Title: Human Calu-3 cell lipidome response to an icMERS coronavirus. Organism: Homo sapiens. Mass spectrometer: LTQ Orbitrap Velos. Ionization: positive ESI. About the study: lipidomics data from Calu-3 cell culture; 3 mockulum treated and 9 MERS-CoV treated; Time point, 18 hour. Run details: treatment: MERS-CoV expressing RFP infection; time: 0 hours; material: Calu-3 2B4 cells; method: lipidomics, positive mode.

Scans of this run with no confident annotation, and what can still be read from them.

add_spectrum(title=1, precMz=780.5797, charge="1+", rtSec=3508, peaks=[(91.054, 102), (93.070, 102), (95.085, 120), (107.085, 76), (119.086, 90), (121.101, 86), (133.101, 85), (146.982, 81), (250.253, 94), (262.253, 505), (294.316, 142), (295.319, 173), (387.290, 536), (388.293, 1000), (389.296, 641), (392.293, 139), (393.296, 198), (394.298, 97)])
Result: Tentative composition C45H81NO7P+. The selected precursor is its M+2 isotope peak. Confidence 0.86.

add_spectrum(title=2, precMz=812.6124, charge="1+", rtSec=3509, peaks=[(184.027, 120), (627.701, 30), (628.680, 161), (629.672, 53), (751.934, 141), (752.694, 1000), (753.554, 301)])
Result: Tentative composition C46H87NO8P+. A better scan would help confirm this. Some main peaks are unassigned, so the spectrum may be mixed.

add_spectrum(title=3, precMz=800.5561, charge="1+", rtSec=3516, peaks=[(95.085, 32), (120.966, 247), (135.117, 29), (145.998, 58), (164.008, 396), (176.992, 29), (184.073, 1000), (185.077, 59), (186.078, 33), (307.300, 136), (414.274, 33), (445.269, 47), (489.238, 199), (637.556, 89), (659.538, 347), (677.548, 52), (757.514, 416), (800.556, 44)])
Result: Tentative composition C45H80NNaO7P+. Class: Glycerophospholipids. Confidence 0.74.
Assigned peaks: 145.998 C2H6NNaO3P+; 164.008 C2H8NNaO4P+; 307.300 C21H39O+; 489.238 C25H39NaO6P+; 757.514 C43H75NaO7P+ (loss of C2H5N); 800.556 precursor

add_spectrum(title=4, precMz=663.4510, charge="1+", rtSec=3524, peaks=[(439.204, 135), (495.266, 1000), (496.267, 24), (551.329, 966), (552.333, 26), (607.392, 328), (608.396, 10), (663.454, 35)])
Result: [M+H]+ of C42H63O4P; probably Tris(2,4-di-tert-butylphenyl)phosphate, CC(C)(C)c1ccc(OP(=O)(Oc2ccc(C(C)(C)C)cc2C(C)(C)C)Oc2ccc(C(C)(C)C)cc2C(C)(C)C)c(C(C)(C)C)c1 or a near isomer. Confidence 0.75.
Assigned peaks: 439.204 C26H32O4P+; 495.266 C30H40O4P+; 551.329 C34H48O4P+; 607.392 C38H56O4P+ (loss of C4H8); 663.454 precursor
Chance of each structure for C42H63O4P [M+H]+: Tris(2,4-di-tert-butylphenyl)phosphate, CC(C)(C)c1ccc(OP(=O)(Oc2ccc(C(C)(C)C)cc2C(C)(C)C)Oc2ccc(C(C)(C)C)cc2C(C)(C)C)c(C(C)(C)C)c1, p=0.40; tris(3,5-ditert-butylphenyl) phosphate, CC(C)(C)c1cc(OP(=O)(Oc2cc(C(C)(C)C)cc(C(C)(C)C)c2)Oc2cc(C(C)(C)C)cc(C(C)(C)C)c2)cc(C(C)(C)C)c1, p=0.04; other, p=0.56

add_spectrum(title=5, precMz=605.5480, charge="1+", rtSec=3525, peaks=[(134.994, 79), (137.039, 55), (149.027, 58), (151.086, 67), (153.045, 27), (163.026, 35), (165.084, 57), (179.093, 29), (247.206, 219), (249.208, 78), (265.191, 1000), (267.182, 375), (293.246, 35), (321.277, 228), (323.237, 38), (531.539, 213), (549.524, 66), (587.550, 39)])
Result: Composition C39H73O4+; not identified further. A better scan would help confirm this.

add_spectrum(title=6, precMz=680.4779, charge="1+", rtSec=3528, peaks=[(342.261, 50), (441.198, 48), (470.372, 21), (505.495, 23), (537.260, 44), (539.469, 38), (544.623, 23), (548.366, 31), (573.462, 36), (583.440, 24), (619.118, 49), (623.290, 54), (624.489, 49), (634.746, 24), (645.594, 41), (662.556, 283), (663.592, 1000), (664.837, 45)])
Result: Tentative composition C42H67NO4P+. This ion alone may not settle the call. Some main peaks are unassigned, so the spectrum may be mixed.

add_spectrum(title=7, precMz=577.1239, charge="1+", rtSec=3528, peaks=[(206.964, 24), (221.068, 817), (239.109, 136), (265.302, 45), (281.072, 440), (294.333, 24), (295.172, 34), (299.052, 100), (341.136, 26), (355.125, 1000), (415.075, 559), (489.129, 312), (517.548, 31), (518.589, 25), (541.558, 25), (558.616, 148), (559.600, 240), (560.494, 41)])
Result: Reads as siloxane background ion. A better scan would help confirm this. Confidence 0.93.

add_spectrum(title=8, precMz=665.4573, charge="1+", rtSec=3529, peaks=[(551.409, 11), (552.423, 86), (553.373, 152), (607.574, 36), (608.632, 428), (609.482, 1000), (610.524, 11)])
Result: Tentative composition C42H64O4P+. The selected precursor is its M+2 isotope peak.

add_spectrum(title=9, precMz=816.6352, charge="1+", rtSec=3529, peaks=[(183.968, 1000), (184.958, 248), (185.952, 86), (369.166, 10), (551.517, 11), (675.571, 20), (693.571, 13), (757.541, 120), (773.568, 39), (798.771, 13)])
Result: Tentative composition C46H89NO8P+. The selected precursor is its M+2 isotope peak.

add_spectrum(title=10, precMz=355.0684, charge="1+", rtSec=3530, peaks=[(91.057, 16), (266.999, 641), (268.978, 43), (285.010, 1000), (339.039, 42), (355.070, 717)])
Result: Reads as siloxane background ion. Confidence 0.95.

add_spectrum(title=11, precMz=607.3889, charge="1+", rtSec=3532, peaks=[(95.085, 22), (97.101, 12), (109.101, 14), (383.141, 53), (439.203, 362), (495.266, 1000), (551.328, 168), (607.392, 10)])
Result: Ion C38H56O4P+, likely [M+H]+ of C38H55O4P; structure open. Class: Organic phosphoric acids and derivatives. Confidence 0.88.
Assigned peaks: 383.141 C22H24O4P+; 439.203 C26H32O4P+; 495.266 C30H40O4P+; 551.328 C34H48O4P+ (loss of C4H8); 607.392 precursor
Chance of each structure for C38H55O4P [M+H]+: CC(C)(C)c1ccc(OP(=O)(Oc2ccc(C(C)(C)C)cc2C(C)(C)C)Oc2ccc(C(C)(C)C)cc2C(C)(C)C)cc1 (in silico), p=0.16; (2-tert-butylphenyl) bis(2,4-ditert-butylphenyl) phosphate, CC(C)(C)c1ccc(OP(=O)(Oc2ccccc2C(C)(C)C)Oc2ccc(C(C)(C)C)cc2C(C)(C)C)c(C(C)(C)C)c1, p=0.04; other, p=0.80

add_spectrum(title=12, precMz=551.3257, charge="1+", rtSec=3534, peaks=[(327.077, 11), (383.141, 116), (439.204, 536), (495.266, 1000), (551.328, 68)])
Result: Ion C34H48O4P+, likely [M+H]+ of C34H47O4P; structure open. Confidence 0.75.
Assigned peaks: 383.141 C22H24O4P+; 439.204 C26H32O4P+; 495.266 C30H40O4P+ (loss of C4H8); 551.328 precursor
Chance of each structure for C34H47O4P [M+H]+: bis(2,4-ditert-butylphenyl) phenyl phosphate, CC(C)(C)c1ccc(OP(=O)(Oc2ccccc2)Oc2ccc(C(C)(C)C)cc2C(C)(C)C)c(C(C)(C)C)c1, p=0.28; CC(C)(C)c1ccc(OP(=O)(Oc2ccc(C(C)(C)C)cc2)Oc2ccc(C(C)(C)C)cc2C(C)(C)C)cc1 (in silico), p=0.03; other, p=0.69

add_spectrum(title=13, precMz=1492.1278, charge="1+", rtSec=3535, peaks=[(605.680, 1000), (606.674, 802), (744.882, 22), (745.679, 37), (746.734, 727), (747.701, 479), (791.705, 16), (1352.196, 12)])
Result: Tentative composition C82H161N2O16P2+. This ion alone may not settle the call. Some main peaks are unassigned, so the spectrum may be mixed.

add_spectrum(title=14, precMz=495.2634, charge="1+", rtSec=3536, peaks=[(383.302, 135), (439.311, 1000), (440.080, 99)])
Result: Composition C30H40O4P+; not identified further. A better scan would help confirm this. Some main peaks are unassigned, so the spectrum may be mixed.

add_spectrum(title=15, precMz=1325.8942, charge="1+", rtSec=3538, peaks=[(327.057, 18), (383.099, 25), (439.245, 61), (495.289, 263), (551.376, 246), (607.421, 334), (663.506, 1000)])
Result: Tentative composition C84H127O8P2+. This ion alone may not settle the call. Some main peaks are unassigned, so the spectrum may be mixed.

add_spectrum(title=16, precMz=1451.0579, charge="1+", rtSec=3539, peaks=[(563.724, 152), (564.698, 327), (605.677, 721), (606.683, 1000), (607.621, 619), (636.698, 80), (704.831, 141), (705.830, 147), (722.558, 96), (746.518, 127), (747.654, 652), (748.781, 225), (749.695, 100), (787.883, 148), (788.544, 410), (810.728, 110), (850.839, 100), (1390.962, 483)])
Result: Tentative composition C79H154NO17P2+. A better scan would help confirm this. Some main peaks are unassigned, so the spectrum may be mixed.

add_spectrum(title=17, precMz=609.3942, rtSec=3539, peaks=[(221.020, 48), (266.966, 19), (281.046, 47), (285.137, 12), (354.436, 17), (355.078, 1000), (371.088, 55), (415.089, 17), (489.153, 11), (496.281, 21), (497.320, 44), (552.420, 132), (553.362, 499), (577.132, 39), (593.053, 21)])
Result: Tentative composition C38H56O4P+. The selected precursor is its M+2 isotope peak.

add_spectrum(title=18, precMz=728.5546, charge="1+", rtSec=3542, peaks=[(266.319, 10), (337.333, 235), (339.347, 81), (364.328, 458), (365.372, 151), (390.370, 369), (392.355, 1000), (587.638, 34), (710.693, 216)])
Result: Tentative composition C41H79NO7P+. A better scan would help confirm this.

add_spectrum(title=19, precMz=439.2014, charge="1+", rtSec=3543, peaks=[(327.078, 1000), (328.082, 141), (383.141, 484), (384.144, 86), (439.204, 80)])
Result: Ion C26H32O4P+, likely [M+H]+ of C26H31O4P; structure open. Confidence 0.78.
Assigned peaks: 327.078 C18H16O4P+; 383.141 C22H24O4P+ (loss of C4H8); 439.204 precursor
Chance of each structure for C26H31O4P [M+H]+: bis(4-tert-butylphenyl) phenyl phosphate, CC(C)(C)c1ccc(OP(=O)(Oc2ccccc2)Oc2ccc(C(C)(C)C)cc2)cc1, p=0.30; bis(2-tert-butylphenyl) phenyl phosphate, CC(C)(C)c1ccccc1OP(=O)(Oc1ccccc1)Oc1ccccc1C(C)(C)C, p=0.12; (2,4-ditert-butylphenyl) diphenyl phosphate, CC(C)(C)c1ccc(OP(=O)(Oc2ccccc2)Oc2ccccc2)c(C(C)(C)C)c1, p=0.03; other, p=0.55

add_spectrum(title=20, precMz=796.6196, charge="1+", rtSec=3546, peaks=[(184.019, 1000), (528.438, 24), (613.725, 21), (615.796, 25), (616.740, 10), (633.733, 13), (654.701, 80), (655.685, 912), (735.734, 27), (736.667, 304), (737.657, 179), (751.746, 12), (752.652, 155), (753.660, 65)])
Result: Tentative composition C46H87NO7P+. A better scan would help confirm this. Some main peaks are unassigned, so the spectrum may be mixed.

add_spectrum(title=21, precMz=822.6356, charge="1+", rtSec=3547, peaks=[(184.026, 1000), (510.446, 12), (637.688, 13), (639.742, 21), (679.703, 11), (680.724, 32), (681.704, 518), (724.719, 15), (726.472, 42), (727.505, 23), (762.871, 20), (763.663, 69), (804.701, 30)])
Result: Tentative composition C48H89NO7P+. A better scan would help confirm this. Some main peaks are unassigned, so the spectrum may be mixed.

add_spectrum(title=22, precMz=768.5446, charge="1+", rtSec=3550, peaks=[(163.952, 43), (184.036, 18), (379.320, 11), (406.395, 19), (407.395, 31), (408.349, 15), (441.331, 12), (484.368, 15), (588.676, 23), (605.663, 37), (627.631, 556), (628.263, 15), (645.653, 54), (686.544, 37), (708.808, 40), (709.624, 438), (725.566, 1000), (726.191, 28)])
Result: Composition C41H80NNaO8P+; not identified further. A better scan would help confirm this. Some main peaks are unassigned, so the spectrum may be mixed.

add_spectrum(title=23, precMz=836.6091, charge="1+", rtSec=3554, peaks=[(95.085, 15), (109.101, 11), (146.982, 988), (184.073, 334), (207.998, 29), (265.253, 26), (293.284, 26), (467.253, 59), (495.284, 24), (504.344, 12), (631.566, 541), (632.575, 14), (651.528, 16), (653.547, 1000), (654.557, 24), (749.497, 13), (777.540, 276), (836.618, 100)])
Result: Ion C46H88NNaO8P+, likely [M+Na]+ of C46H88NO8P; structure open. Class: Glycerophospholipids. A better scan would help confirm this. Confidence 0.81.
Assigned peaks: 146.982 C2H5NaO4P+; 467.253 C23H41NaO6P+; 777.540 C43H79NaO8P+ (loss of C3H9N); 836.618 precursor

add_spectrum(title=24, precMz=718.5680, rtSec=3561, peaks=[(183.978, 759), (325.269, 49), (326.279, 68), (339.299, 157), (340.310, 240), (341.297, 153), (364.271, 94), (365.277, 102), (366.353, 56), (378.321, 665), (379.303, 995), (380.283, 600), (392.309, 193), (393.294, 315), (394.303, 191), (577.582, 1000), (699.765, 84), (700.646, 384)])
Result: Tentative composition C40H81NO7P+. A better scan would help confirm this.

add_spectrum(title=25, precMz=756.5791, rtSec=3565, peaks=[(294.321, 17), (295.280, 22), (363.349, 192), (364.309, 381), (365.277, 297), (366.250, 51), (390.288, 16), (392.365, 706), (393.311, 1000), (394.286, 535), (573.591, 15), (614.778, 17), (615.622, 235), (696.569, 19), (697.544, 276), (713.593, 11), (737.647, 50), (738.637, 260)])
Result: Tentative composition C43H81NO7P+. The selected precursor is its M+2 isotope peak.
